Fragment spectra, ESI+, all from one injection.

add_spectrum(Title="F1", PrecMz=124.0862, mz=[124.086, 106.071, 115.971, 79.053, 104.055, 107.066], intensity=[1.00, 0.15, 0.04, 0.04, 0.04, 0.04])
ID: Ion formula probably C6H10N3+. A better scan would help confirm this. RT 6.4 min.

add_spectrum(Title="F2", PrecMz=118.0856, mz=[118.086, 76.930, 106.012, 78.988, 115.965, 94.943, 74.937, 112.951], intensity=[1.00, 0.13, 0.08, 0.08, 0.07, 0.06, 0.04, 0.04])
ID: Ion formula C5H12NO2+; adduct and structure open. A better scan would help confirm this. RT 6.4 min.

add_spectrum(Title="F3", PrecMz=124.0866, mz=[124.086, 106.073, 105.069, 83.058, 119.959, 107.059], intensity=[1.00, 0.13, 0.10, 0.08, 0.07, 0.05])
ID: Ion formula C6H10N3+; adduct and structure open. RT 6.5 min.

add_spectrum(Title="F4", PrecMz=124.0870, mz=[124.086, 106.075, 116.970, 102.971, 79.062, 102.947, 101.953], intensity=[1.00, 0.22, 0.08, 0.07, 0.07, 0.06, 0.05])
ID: Ion formula probably C6H10N3+. RT 6.5 min.

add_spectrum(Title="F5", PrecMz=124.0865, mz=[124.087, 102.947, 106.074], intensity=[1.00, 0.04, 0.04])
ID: Ion formula C6H10N3+; adduct and structure open. A better scan would help confirm this. RT 6.5 min.

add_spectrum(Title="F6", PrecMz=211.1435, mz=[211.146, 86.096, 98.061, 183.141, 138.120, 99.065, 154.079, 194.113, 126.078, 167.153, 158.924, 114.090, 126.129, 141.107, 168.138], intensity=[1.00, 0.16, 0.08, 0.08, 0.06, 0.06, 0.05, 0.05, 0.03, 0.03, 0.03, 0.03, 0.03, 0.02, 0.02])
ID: Precursor loses HNCO to 168.138, CO2 to 167.153. Low-mass fragments fit 86.096 C5H12N+. Commonly read as 86.096 (leucine or isoleucine immonium), though other structures fit. RT 6.9 min.

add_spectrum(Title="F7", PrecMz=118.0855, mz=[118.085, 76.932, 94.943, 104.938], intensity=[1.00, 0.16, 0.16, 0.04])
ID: Ion formula C5H12NO2+; adduct and structure open. A better scan would help confirm this. RT 7.0 min.

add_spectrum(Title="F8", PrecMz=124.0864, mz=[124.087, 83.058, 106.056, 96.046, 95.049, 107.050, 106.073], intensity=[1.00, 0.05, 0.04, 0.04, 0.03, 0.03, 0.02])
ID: Ion formula probably C6H10N3+. A better scan would help confirm this. RT 7.1 min.

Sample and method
Organism listed for the study: Escherichia coli
Mass spectrometer: maXis 4G
Preparation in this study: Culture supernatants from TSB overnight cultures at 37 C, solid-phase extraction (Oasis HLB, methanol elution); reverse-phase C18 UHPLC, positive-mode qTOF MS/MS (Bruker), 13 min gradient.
Material: culture supernatant
Extract: solid-phase extraction, methanol eluate
Medium: tryptic soy broth
Title: AMG Bloom Attack
